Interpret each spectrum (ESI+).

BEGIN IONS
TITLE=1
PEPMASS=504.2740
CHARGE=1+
148.004 100
361.250 6
486.265 31 C26H41NNaO4S+
487.268 4
504.277 12 precursor
END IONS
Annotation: Ion formula probably C26H43NNaO5S+. Class: Steroids and steroid derivatives. Estimated probability 0.78. Retention 4.6 min.
Candidates for C26H43NO5S [M+Na]+, with the chance of each: CC(CCC(=O)NCCS(=O)(=O)O)C1CCC2C3CC=C4CC(O)CCC4(C)C3CCC12C, p=17% | not listed, p=83%

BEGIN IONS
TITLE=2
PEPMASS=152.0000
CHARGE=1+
58.066 5
59.073 4
70.942 10
88.039 100 C3H6NO2+
108.011 5 C2H6NO2S+
111.968 13
123.044 4
128.986 10
129.979 4
152.001 12 precursor
END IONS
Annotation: C3H6NO4S+; most likely C3H5NO4S as [M+H]+. No structure assigned. Estimated probability 0.83. Retention 0.4 min.

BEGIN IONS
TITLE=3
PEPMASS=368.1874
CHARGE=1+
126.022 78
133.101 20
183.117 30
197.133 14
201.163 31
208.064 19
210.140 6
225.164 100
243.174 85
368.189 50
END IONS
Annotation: Candidate ion formulas, none certain: C19H30NO4S+ (score 0.13, explains 86%). Retention 4.7 min.

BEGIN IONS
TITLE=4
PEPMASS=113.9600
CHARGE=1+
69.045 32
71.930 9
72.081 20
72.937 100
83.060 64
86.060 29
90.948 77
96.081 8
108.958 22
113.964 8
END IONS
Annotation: Not annotated. Retention 9.3 min.

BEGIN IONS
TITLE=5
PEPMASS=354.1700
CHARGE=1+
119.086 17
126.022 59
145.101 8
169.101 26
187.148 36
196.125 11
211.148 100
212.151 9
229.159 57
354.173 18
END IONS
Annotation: No annotation. Retention 4.5 min.

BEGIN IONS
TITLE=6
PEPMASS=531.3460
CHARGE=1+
126.022 24 C2H8NO3S+
201.163 6 C15H21+
215.178 6
295.260 4
339.269 17 C24H35O+
464.284 100 C26H42NO4S+
465.286 4
482.295 5 C26H44NO5S+
488.090 5
526.518 4
END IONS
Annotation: Ion formula probably C27H51N2O6S+. Estimated probability 0.76. Retention 4.7 min.
Candidates for C27H47NO6S [M+NH4]+, with the chance of each: COC1CCC2(C)C(C1)CC(O)C1C2CCC2(C)C(C(C)CCC(=O)NCCS(=O)(=O)O)CCC12, p=16% | COC1CC2CC(O)CCC2(C)C2CCC3(C)C(C(C)CCC(=O)NCCS(=O)(=O)O)CCC3C12, p=4% | CC(CCC(=O)NCCS(=O)(=O)O)C1CCCC2C3C(O)CC4CC(O)CCC4(C)C3CCC12C, p=3% | not listed, p=77%

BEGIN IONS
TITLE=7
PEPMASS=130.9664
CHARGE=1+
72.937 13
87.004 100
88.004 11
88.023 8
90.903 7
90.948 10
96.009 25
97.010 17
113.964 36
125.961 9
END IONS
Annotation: Probably not a sample metabolite as such: iron adduct ion, FeC2H5NO2+. Estimated probability 0.97. Retention 4.9 min.

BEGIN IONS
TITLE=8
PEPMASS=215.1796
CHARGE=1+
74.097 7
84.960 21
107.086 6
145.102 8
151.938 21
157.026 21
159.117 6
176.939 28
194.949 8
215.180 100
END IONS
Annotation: Ion formula C16H23+; adduct and structure open. A better scan would help confirm this. Retention 5.8 min.

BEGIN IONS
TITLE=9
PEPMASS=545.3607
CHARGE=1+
126.022 24 C2H8NO3S+
135.117 5 C10H15+
208.064 7 C7H14NO4S+
215.180 7 C16H23+
229.159 5 C16H21O+
321.258 9 C16H37N2O2S+
339.268 18
464.283 100 C26H42NO4S+
465.286 14
482.294 8 C26H44NO5S+
END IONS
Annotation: [M+NH4]+ of C28H49NO6S; a weak lead is CCOC1CCC2(C)C(C1)CC(O)C1C2CCC2(C)C(C(C)CCC(=O)NCCS(=O)(=O)O)CCC12 or something close to it. Estimated probability 0.51. Retention 4.5 min.
Candidates for C28H49NO6S [M+NH4]+, with the chance of each: CCOC1CCC2(C)C(C1)CC(O)C1C2CCC2(C)C(C(C)CCC(=O)NCCS(=O)(=O)O)CCC12, p=38% | CCOC1CC2CC(O)CCC2(C)C2CCC3(C)C(C(C)CCC(=O)NCCS(=O)(=O)O)CCC3C12, p=25% | COC1CCC2(C)C(C1)CC(OC)C1C2CCC2(C)C(C(C)CCC(=O)NCCS(=O)(=O)O)CCC12, p=8% | not listed, p=29%

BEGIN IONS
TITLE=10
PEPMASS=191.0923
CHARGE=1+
51.997 4
59.989 4
108.055 6 C5H6N3+
110.874 6
139.911 5
148.087 8 C8H10N3+
149.081 9 C7H9N4+
164.118 5
173.082 7 C9H9N4+
191.092 100 precursor
END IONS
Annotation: C9H11N4O+; most likely C9H10N4O as [M+H]+. No structure assigned. A better scan would help confirm this. Estimated probability 0.87. Retention 11.7 min.

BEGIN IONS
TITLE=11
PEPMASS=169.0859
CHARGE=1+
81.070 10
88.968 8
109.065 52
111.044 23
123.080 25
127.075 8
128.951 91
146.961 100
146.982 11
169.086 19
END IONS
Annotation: Ion formula C9H13O3+; adduct and structure open. Much of the strong signal is not assigned to this ion. Retention 2.3 min.

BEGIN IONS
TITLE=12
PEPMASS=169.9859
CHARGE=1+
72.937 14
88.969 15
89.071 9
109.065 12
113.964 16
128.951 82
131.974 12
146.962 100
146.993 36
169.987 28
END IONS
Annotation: Reads as inorganic or metal-containing ion. Estimated probability 0.80. Retention 0.3 min.

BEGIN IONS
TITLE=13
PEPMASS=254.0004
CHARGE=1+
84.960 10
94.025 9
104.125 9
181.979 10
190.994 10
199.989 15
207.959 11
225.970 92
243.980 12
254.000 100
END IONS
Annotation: Reads as inorganic or metal-containing ion. Estimated probability 0.80. Retention 0.4 min.

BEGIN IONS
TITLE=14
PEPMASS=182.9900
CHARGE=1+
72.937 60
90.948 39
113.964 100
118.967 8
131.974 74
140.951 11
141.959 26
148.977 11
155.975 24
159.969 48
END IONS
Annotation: Reads as inorganic or metal-containing ion. Estimated probability 0.80. Retention 3.1 min.

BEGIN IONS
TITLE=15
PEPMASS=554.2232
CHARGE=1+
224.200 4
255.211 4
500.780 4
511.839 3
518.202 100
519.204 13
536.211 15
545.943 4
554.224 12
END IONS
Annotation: Mass differences fit H2O to 536.211, 2 H2O to 518.202. Retention 5.0 min.

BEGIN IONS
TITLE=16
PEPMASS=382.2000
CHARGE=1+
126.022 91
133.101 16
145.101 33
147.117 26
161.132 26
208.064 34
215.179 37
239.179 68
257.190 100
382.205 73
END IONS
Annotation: Unknown. Retention 4.6 min.

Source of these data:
Acquired on: Q Exactive
Preparation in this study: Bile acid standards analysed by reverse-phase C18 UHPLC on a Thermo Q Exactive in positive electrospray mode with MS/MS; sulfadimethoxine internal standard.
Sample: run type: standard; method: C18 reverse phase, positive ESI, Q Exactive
Title: ONR Primary Bile acids
